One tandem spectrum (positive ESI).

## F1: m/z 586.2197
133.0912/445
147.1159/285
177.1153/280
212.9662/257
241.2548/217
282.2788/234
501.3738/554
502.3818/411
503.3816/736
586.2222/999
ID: No confident formula. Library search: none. Retention 405 s.

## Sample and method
Sample origin: Homo sapiens
Instrument: maXis
This injection: treatment: immunosuppressant therapy after organ transplant; clinical group: transplant recipients, chronic illness; extract: methanol 100%; method: reverse phase C18, ESI positive, maXis Impact HD; material: hand skin swab; side: Left; time: lab visit
Data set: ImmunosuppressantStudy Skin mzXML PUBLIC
